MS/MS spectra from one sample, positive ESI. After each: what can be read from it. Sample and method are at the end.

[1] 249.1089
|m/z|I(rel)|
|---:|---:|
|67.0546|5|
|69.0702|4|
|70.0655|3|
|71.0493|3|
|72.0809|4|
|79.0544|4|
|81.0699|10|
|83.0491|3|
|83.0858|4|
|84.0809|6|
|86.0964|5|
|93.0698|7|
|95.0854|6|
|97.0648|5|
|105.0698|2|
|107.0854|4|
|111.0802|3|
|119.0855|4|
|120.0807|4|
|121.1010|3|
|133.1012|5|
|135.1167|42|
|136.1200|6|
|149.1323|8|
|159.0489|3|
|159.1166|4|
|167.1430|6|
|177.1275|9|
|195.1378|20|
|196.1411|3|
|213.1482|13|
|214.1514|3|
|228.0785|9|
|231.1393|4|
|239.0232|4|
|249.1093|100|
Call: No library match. No confident formula. Low-mass fragments fit 149.1323 C11H17+, 135.1167 C10H15+, 133.1012 C10H13+, 119.0855 C9H11+, 107.0854 C8H11+, 105.0698 C8H9+, 95.0854 C7H11+, 93.0698 C7H9+, 86.0964 C5H12N+, 84.0809 C5H10N+, 83.0858 C6H11+, 81.0699 C6H9+, 79.0544 C6H7+, 72.0809 C4H10N+, 71.0493 C4H7O+, 70.0655 C4H8N+, 69.0702 C5H9+, 67.0546 C5H7+. Often a marker: 84.0809 (lysine or pipecolate immonium); isomers are possible. Eluted at 2.3 min.

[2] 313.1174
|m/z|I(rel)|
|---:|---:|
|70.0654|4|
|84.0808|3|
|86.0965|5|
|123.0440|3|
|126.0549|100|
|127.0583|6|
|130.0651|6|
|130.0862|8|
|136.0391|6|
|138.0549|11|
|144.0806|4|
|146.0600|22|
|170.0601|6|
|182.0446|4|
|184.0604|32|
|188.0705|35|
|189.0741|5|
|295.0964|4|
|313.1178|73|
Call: [M+H]+ of C17H16N2O4; best candidate, uncertain: Calipyridone C, Cc1cc(O)cc(=O)n1C(Cc1c[nH]c2ccccc12)C(=O)O. Estimated probability 0.51. Eluted at 2.2 min.
Peak formulas, by exact mass: m/z 70.0654 C4H8N+ | m/z 126.0549 C6H8NO2+ | m/z 130.0651 C9H8N+ | m/z 136.0391 C7H6NO2+ | m/z 138.0549 C7H8NO2+ | m/z 144.0806 C10H10N+ | m/z 146.0600 C9H8NO+ | m/z 170.0601 C11H8NO+ | m/z 184.0604 C8H10NO4+ | m/z 188.0705 C11H10NO2+ | m/z 313.1178 C17H17N2O4+ (precursor)
Structure candidates for C17H16N2O4 [M+H]+, most likely first: 0.51 Calipyridone C, Cc1cc(O)cc(=O)n1C(Cc1c[nH]c2ccccc12)C(=O)O | 0.03 2-(2,6-dihydroxyanilino)-3-(1H-indol-3-yl)propanoic acid, O=C(O)C(Cc1c[nH]c2ccccc12)Nc1c(O)cccc1O | 0.46 none of these

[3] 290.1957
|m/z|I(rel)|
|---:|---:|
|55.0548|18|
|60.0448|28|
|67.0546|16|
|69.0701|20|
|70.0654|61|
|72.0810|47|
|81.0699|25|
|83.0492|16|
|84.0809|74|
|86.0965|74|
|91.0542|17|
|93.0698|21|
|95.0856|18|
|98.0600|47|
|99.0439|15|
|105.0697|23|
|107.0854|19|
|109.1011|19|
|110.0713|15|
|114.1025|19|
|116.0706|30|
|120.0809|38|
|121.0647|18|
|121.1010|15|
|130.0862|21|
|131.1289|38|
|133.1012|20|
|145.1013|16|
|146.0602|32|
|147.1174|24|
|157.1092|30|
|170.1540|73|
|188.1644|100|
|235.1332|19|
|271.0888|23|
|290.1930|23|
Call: Ion formula probably C14H28NO5+. Another ion of the same compound would help confirm this. Estimated probability 0.74. Eluted at 2.2 min.
Peak formulas, by exact mass: m/z 55.0548 C4H7+ | m/z 60.0448 C2H6NO+ | m/z 67.0546 C5H7+ | m/z 69.0701 C5H9+ | m/z 70.0654 C4H8N+ | m/z 72.0810 C4H10N+ | m/z 81.0699 C6H9+ | m/z 83.0492 C5H7O+ | m/z 84.0809 C5H10N+ | m/z 86.0965 C5H12N+ | m/z 91.0542 C7H7+ | m/z 93.0698 C7H9+ | m/z 95.0856 C7H11+ | m/z 98.0600 C5H8NO+ | m/z 99.0439 C5H7O2+ | m/z 105.0697 C8H9+ | m/z 107.0854 C8H11+ | m/z 109.1011 C8H13+ | m/z 116.0706 C5H10NO2+ | m/z 120.0809 C8H10N+ | m/z 121.0647 C8H9O+ | m/z 130.0862 C6H12NO2+ | m/z 133.1012 C10H13+ | m/z 145.1013 C11H13+ | m/z 146.0602 C9H8NO+ | m/z 147.1174 C11H15+ | m/z 170.1540 C10H20NO+ | m/z 188.1644 C10H22NO2+ | m/z 290.1930 C14H28NO5+ (precursor)

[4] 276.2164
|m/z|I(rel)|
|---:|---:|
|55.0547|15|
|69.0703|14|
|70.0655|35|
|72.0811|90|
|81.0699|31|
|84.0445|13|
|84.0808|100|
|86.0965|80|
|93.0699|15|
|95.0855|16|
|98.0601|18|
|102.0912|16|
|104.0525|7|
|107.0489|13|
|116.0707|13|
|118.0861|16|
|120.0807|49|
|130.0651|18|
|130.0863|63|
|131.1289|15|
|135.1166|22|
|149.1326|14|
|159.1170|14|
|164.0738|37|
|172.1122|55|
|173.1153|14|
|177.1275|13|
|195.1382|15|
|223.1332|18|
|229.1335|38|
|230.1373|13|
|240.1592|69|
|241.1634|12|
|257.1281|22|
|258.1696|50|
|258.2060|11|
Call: Likely formula C14H29NO4 ([M+H]+, ion C14H30NO4+). A better scan would help confirm this. Estimated probability 0.72. Eluted at 2.2 min.
Peak formulas, by exact mass: m/z 55.0547 C4H7+ | m/z 69.0703 C5H9+ | m/z 70.0655 C4H8N+ | m/z 72.0811 C4H10N+ | m/z 81.0699 C6H9+ | m/z 84.0445 C4H6NO+ | m/z 84.0808 C5H10N+ | m/z 86.0965 C5H12N+ | m/z 93.0699 C7H9+ | m/z 95.0855 C7H11+ | m/z 98.0601 C5H8NO+ | m/z 102.0912 C5H12NO+ | m/z 107.0489 C7H7O+ | m/z 116.0707 C5H10NO2+ | m/z 118.0861 C5H12NO2+ | m/z 120.0807 C8H10N+ | m/z 130.0863 C6H12NO2+ | m/z 135.1166 C10H15+ | m/z 149.1326 C11H17+ | m/z 159.1170 C12H15+ | m/z 177.1275 C12H17O+ (C2H13NO3 lost) | m/z 195.1382 C12H19O2+ (C2H11NO2 lost) | m/z 258.2060 C14H28NO3+ (H2O lost)

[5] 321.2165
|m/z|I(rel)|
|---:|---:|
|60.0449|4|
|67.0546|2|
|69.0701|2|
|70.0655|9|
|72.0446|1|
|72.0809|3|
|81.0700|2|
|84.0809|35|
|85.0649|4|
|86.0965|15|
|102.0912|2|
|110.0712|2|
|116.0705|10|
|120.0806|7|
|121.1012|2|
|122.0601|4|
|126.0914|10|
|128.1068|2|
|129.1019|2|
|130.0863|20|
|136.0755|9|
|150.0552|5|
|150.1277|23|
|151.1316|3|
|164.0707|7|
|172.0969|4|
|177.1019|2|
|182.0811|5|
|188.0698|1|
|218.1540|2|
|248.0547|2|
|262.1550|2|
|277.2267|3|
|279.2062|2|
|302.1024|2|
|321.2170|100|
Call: Likely formula C18H28N2O3 ([M+H]+, ion C18H29N2O3+). Estimated probability 0.71. Eluted at 2.2 min.
Peak formulas, by exact mass: m/z 60.0449 C2H6NO+ | m/z 67.0546 C5H7+ | m/z 69.0701 C5H9+ | m/z 70.0655 C4H8N+ | m/z 72.0446 C3H6NO+ | m/z 72.0809 C4H10N+ | m/z 81.0700 C6H9+ | m/z 84.0809 C5H10N+ | m/z 85.0649 C5H9O+ | m/z 86.0965 C5H12N+ | m/z 102.0912 C5H12NO+ | m/z 116.0705 C5H10NO2+ | m/z 120.0806 C8H10N+ | m/z 122.0601 C7H8NO+ | m/z 126.0914 C7H12NO+ | m/z 128.1068 C7H14NO+ | m/z 129.1019 C6H13N2O+ | m/z 130.0863 C6H12NO2+ | m/z 136.0755 C8H10NO+ | m/z 150.0552 C8H8NO2+ | m/z 150.1277 C10H16N+ | m/z 164.0707 C9H10NO2+ | m/z 172.0969 C8H14NO3+ | m/z 177.1019 C10H13N2O+ | m/z 182.0811 C9H12NO3+ | m/z 218.1540 C14H20NO+ | m/z 277.2267 C17H29N2O+ (CO2 lost) | m/z 279.2062 C16H27N2O2+ (C2H2O lost) | m/z 321.2170 C18H29N2O3+ (precursor)

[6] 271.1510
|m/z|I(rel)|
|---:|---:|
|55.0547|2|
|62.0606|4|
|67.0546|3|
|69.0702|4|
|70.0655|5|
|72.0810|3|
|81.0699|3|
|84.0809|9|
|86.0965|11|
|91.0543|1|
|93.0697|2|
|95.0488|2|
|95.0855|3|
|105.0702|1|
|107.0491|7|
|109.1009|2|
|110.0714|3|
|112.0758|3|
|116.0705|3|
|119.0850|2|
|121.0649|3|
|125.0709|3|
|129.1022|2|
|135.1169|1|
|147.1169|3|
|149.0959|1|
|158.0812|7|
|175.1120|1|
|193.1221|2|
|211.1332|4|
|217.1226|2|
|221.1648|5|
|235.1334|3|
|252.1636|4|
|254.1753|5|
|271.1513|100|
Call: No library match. No confident formula. Low-mass fragments fit 147.1169 C11H15+, 135.1169 C10H15+, 119.0850 C9H11+, 109.1009 C8H13+, 105.0702 C8H9+, 95.0855 C7H11+, 93.0697 C7H9+, 91.0543 C7H7+, 86.0965 C5H12N+, 81.0699 C6H9+, 72.0810 C4H10N+, 70.0655 C4H8N+, 69.0702 C5H9+, 67.0546 C5H7+, 62.0606 C2H8NO+, 55.0547 C4H7+. Often a marker: 86.0965 (leucine or isoleucine immonium), 70.0655 (proline immonium); isomers are possible. Eluted at 2.3 min.

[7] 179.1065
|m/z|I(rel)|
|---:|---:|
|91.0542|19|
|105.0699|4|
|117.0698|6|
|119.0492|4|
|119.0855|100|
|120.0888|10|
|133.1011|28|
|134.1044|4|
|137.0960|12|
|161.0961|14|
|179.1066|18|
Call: Likely formula C11H14O2 ([M+H]+, ion C11H15O2+). Estimated probability 0.79. Eluted at 2.3 min.
Peak formulas, by exact mass: m/z 91.0542 C7H7+ (C4H8O2 lost) | m/z 105.0699 C8H9+ (C3H6O2 lost) | m/z 117.0698 C9H9+ (C2H6O2 lost) | m/z 119.0492 C8H7O+ (C3H8O lost) | m/z 119.0855 C9H11+ (C2H4O2 lost) | m/z 133.1011 C10H13+ (CH2O2 lost) | m/z 137.0960 C9H13O+ (C2H2O lost) | m/z 161.0961 C11H13O+ (H2O lost) | m/z 179.1066 C11H15O2+ (precursor)

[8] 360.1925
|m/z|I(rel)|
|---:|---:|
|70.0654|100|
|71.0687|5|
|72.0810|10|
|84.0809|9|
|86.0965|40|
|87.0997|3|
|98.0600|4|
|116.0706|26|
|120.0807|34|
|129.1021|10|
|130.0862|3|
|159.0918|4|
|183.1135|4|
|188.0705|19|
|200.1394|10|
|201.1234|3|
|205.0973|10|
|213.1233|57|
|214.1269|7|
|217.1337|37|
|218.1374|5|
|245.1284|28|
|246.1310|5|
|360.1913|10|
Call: Tentatively Phe-Pro-Pro, NC(Cc1ccccc1)C(=O)N1CCCC1C(=O)N1CCCC1C(=O)O or a related isomer (C19H25N3O4, [M+H]+). Estimated probability 0.69. Eluted at 2.2 min.
Peak formulas, by exact mass: m/z 70.0654 C4H8N+ | m/z 72.0810 C4H10N+ | m/z 84.0809 C5H10N+ | m/z 86.0965 C5H12N+ | m/z 116.0706 C5H10NO2+ | m/z 120.0807 C8H10N+ | m/z 129.1021 C6H13N2O+ | m/z 159.0918 C10H11N2+ | m/z 183.1135 C9H15N2O2+ | m/z 188.0705 C11H10NO2+ | m/z 200.1394 C9H18N3O2+ | m/z 205.0973 C11H13N2O2+ | m/z 213.1233 C10H17N2O3+ | m/z 217.1337 C13H17N2O+ | m/z 245.1284 C14H17N2O2+ | m/z 360.1913 C19H26N3O4+ (precursor)
Structure candidates for C19H25N3O4 [M+H]+, most likely first: 0.69 Phe-Pro-Pro, NC(Cc1ccccc1)C(=O)N1CCCC1C(=O)N1CCCC1C(=O)O | 0.31 none of these

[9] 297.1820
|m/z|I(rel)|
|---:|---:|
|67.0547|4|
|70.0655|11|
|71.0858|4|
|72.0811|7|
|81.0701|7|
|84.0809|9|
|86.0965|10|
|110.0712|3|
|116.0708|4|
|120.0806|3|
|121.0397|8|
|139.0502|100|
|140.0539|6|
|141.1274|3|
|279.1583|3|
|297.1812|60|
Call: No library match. Tentative formulas, best first: C15H25N2O4+ (score 0.48, explains 85%). Low-mass fragments fit 139.0502 C6H7N2O2+, 86.0965 C5H12N+, 84.0809 C5H10N+, 81.0701 C6H9+, 72.0811 C4H10N+, 70.0655 C4H8N+. Eluted at 2.3 min.

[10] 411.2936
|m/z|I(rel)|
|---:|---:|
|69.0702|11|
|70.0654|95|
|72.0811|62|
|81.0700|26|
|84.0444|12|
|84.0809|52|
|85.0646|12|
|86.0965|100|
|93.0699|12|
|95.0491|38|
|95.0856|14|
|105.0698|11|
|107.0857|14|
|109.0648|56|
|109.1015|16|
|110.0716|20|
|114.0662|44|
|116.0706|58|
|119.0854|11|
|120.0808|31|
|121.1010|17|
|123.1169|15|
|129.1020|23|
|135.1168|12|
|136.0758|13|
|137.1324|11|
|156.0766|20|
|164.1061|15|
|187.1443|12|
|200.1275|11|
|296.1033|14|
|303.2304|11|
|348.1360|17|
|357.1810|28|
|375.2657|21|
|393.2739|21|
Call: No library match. No confident formula. Low-mass fragments fit 156.0766 C6H10N3O2+, 137.1324 C10H17+, 136.0758 C8H10NO+, 135.1168 C10H15+, 123.1169 C9H15+, 120.0808 C8H10N+, 119.0854 C9H11+, 116.0706 C5H10NO2+, 109.1015 C8H13+, 107.0857 C8H11+, 105.0698 C8H9+, 95.0856 C7H11+, 93.0699 C7H9+, 86.0965 C5H12N+, 84.0809 C5H10N+, 84.0444 C4H6NO+, 81.0700 C6H9+, 72.0811 C4H10N+, 70.0654 C4H8N+, 69.0702 C5H9+. Often a marker: 120.0808 (phenylalanine immonium), 86.0965 (leucine or isoleucine immonium), 84.0809 (lysine or pipecolate immonium); isomers are possible. Eluted at 2.2 min.

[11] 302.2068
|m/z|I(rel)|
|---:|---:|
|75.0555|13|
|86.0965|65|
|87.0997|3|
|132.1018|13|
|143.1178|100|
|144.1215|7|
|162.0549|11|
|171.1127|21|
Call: Tentatively Gly-Leu-Ile, CCC(C)C(NC(=O)C(CC(C)C)NC(=O)CN)C(=O)O or a related isomer (C14H27N3O4, [M+H]+). Estimated probability 0.50. Eluted at 2.2 min.
Peak formulas, by exact mass: m/z 75.0555 C2H7N2O+ | m/z 86.0965 C5H12N+ | m/z 132.1018 C6H14NO2+ | m/z 143.1178 C7H15N2O+ | m/z 162.0549 C9H8NO2+ | m/z 171.1127 C8H15N2O2+
Structure candidates for C14H27N3O4 [M+H]+, most likely first: 0.17 Gly-Ile-Ile, CCC(C)C(NC(=O)C(NC(=O)CN)C(C)CC)C(=O)O | 0.05 Gly-Leu-Ile, CCC(C)C(NC(=O)C(CC(C)C)NC(=O)CN)C(=O)O | 0.04 Gly-Ile-Leu, CCC(C)C(NC(=O)CN)C(=O)NC(CC(C)C)C(=O)O | 0.74 none of these

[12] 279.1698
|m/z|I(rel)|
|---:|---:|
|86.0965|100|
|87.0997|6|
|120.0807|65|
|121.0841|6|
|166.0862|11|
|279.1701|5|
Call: Tentatively H-Leu-Phe-OH, CC(C)CC(N)C(=O)NC(Cc1ccccc1)C(=O)O or a related isomer (C15H22N2O3, [M+H]+). Class: Carboxylic acids and derivatives. Estimated probability 0.53. Eluted at 2.2 min.
Peak formulas, by exact mass: m/z 86.0965 C5H12N+ | m/z 120.0807 C8H10N+ | m/z 166.0862 C9H12NO2+ | m/z 279.1701 C15H23N2O3+ (precursor)
Structure candidates for C15H22N2O3 [M+H]+, most likely first: 0.53 H-Leu-Phe-OH, CC(C)CC(N)C(=O)NC(Cc1ccccc1)C(=O)O | 0.06 H-Ile-Phe, CCC(C)C(N)C(=O)NC(Cc1ccccc1)C(=O)O | 0.41 none of these

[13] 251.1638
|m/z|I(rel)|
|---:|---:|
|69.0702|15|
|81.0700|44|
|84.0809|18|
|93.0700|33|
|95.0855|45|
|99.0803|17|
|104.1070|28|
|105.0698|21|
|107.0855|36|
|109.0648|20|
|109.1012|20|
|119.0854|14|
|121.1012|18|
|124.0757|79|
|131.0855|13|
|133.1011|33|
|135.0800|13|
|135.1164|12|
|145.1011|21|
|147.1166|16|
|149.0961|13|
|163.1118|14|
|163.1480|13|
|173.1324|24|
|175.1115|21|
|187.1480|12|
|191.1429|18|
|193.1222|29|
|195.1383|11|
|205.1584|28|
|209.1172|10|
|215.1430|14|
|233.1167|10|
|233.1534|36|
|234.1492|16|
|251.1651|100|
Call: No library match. No confident formula. Losses from the precursor: H2O to 233.1534, 2 H2O to 215.1430, CH2O2 to 205.1584, C2H4O2 to 191.1429. Low-mass fragments fit 173.1324 C13H17+, 163.1480 C12H19+, 163.1118 C11H15O+, 147.1166 C11H15+, 145.1011 C11H13+, 135.1164 C10H15+, 133.1011 C10H13+, 131.0855 C10H11+, 119.0854 C9H11+, 109.1012 C8H13+, 107.0855 C8H11+, 105.0698 C8H9+, 104.1070 C5H14NO+, 95.0855 C7H11+, 93.0700 C7H9+, 84.0809 C5H10N+, 81.0700 C6H9+, 69.0702 C5H9+. Often a marker: 104.1070 (choline), 84.0809 (lysine or pipecolate immonium); isomers are possible. Eluted at 2.3 min.

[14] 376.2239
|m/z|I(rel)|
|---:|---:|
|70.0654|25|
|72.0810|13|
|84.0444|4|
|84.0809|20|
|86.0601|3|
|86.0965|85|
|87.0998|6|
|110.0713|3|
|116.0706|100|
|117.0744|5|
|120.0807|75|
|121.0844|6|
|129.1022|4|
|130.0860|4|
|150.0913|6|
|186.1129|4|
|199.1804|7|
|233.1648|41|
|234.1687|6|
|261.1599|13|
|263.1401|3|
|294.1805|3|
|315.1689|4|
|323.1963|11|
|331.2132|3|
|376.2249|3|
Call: Tentatively Leu-Phe-Pro, CC(C)CC(N)C(=O)NC(Cc1ccccc1)C(=O)N1CCCC1C(=O)O or a related isomer (C20H29N3O4, [M+H]+). Estimated probability 0.52. Eluted at 2.3 min.
Peak formulas, by exact mass: m/z 70.0654 C4H8N+ | m/z 72.0810 C4H10N+ | m/z 84.0809 C5H10N+ | m/z 86.0965 C5H12N+ | m/z 116.0706 C5H10NO2+ | m/z 120.0807 C8H10N+ | m/z 129.1022 C6H13N2O+ | m/z 150.0913 C9H12NO+ | m/z 186.1129 C9H16NO3+ | m/z 199.1804 C11H23N2O+ | m/z 233.1648 C14H21N2O+ | m/z 261.1599 C15H21N2O2+ | m/z 323.1963 C17H27N2O4+ (C3H3N lost) | m/z 376.2249 C20H30N3O4+ (precursor)
Structure candidates for C20H29N3O4 [M+H]+, most likely first: 0.25 Leu-Phe-Pro, CC(C)CC(N)C(=O)NC(Cc1ccccc1)C(=O)N1CCCC1C(=O)O | 0.09 Ile-Phe-Pro, CCC(C)C(N)C(=O)NC(Cc1ccccc1)C(=O)N1CCCC1C(=O)O | 0.04 Phe-Leu-Pro, CC(C)CC(NC(=O)C(N)Cc1ccccc1)C(=O)N1CCCC1C(=O)O | 0.04 Phe-Ile-Pro, CCC(C)C(NC(=O)C(N)Cc1ccccc1)C(=O)N1CCCC1C(=O)O | 0.58 none of these

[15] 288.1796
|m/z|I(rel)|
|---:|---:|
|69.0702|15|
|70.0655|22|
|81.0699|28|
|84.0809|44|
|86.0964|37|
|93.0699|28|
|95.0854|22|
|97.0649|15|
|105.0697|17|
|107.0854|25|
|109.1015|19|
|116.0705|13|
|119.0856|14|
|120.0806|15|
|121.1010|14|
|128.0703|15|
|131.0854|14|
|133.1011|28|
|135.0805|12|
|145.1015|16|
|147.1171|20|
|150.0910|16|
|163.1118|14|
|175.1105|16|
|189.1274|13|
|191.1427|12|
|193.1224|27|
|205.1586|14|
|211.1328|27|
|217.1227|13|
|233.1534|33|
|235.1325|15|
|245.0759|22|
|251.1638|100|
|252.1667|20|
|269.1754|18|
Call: Ion formula probably C14H26NO5+. Estimated probability 0.78. Eluted at 2.3 min.
Peak formulas, by exact mass: m/z 69.0702 C5H9+ | m/z 81.0699 C6H9+ | m/z 93.0699 C7H9+ | m/z 95.0854 C7H11+ | m/z 97.0649 C6H9O+ | m/z 105.0697 C8H9+ | m/z 107.0854 C8H11+ | m/z 109.1015 C8H13+ | m/z 119.0856 C9H11+ | m/z 131.0854 C10H11+ | m/z 133.1011 C10H13+ | m/z 135.0805 C9H11O+ | m/z 145.1015 C11H13+ | m/z 147.1171 C11H15+ | m/z 150.0910 C9H12NO+ | m/z 163.1118 C11H15O+ | m/z 189.1274 C13H17O+ (CH9NO4 lost) | m/z 191.1427 C13H19O+ (CH7NO4 lost) | m/z 193.1224 C12H17O2+ (C2H9NO3 lost) | m/z 211.1328 C12H19O3+ (C2H7NO2 lost) | m/z 217.1227 C14H17O2+ (H9NO3 lost) | m/z 235.1325 C14H19O3+ (2 H2O + NH3 lost)

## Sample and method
Sample origin: Mus musculus
Instrument: Q Exactive
Study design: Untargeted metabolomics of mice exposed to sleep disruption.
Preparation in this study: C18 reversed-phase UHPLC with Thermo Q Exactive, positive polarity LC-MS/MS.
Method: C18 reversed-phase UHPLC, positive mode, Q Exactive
Treatment: sleep disruption (group not specified)
Strain: C57BL/6N
Study: ONR MouseStudy
